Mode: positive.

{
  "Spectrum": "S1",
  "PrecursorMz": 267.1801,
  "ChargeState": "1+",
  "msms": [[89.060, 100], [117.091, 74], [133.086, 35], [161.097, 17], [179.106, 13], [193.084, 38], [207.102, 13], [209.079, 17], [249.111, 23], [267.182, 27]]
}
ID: Ion C12H27O6+, likely [M+H]+ of C12H26O6; structure open. Confidence 0.74. RT 235 s.
Possible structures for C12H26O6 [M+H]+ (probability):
2,5,8,11,14,17-Hexaoxaoctadecane, COCCOCCOCCOCCOCCOC: 0.20
3,6,9,12,15-Pentaoxaheptadecan-1-ol, CCOCCOCCOCCOCCOCCO: 0.03
something else: 0.77

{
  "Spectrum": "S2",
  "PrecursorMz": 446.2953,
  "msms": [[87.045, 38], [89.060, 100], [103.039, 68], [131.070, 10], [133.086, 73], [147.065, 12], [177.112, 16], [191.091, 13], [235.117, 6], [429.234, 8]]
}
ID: Ion C19H44NO10+, likely [M+NH4]+ of C19H40O10; structure open. Confidence 0.84. RT 231 s.
Possible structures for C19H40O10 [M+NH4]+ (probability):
nonaethylene glycol monomethyl ether, COCCOCCOCCOCCOCCOCCOCCOCCOCCO: 0.46
something else: 0.54

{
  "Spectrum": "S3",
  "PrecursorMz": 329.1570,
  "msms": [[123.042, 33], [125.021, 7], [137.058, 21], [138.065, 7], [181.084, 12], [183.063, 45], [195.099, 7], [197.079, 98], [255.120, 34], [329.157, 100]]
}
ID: Ion C14H26NaO7+, likely [M+Na]+ of C14H26O7; structure open. Confidence 0.81. RT 229 s.

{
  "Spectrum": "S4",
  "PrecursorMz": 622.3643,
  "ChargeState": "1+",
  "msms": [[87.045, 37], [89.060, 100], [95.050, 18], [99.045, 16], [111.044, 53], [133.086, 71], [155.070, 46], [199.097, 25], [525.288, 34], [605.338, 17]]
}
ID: By mass alone: 133.086 C6H13O3+, 111.044 C6H7O2+, 89.060 C4H9O2+. Commonly read as 133.086 (polyethylene glycol unit), 89.060 (polyethylene glycol unit), though other structures fit. Candidate ion formulas, none certain: C26H56NO15+ 0.67. If right, neutral C26H52O15, [M+NH4]+. RT 233 s.

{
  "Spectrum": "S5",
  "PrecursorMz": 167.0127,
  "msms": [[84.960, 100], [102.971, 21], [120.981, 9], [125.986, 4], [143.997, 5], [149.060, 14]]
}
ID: Reads as inorganic or metal-containing ion. Confidence 0.80. RT 229 s.

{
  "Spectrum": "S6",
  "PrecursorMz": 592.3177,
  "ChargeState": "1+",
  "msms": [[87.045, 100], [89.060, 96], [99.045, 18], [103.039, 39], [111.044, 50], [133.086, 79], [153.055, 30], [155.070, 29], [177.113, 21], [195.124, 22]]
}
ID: By mass alone: 133.086 C6H13O3+, 89.060 C4H9O2+, 87.045 C4H7O2+. Commonly read as 133.086 (polyethylene glycol unit), 89.060 (polyethylene glycol unit), though other structures fit. RT 231 s.

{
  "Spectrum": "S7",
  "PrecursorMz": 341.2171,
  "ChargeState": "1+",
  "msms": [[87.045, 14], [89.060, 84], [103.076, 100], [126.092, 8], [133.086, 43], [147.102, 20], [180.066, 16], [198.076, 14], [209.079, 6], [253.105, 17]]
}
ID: Tentatively COCCOCCOCCOCCOCCOCCOCCO (C15H32O8, [M+H]+). Confidence 0.65. RT 238 s.
Possible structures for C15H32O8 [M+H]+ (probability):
COCCOCCOCCOCCOCCOCCOCCO: 0.65
something else: 0.35

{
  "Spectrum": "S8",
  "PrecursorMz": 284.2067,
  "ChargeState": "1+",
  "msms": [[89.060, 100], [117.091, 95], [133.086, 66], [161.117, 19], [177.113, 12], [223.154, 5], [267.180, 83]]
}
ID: Precursor loses NH3 to 267.180. Tentatively 3,6,9,12,15-Pentaoxaheptadecan-1-ol, CCOCCOCCOCCOCCOCCO (C12H26O6, [M+NH4]+). Confidence 0.60. RT 235 s.
Possible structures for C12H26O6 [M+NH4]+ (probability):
3,6,9,12,15-Pentaoxaheptadecan-1-ol, CCOCCOCCOCCOCCOCCO: 0.60
something else: 0.40

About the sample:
Mass spectrometer: Q Exactive
Run type: blank
Project: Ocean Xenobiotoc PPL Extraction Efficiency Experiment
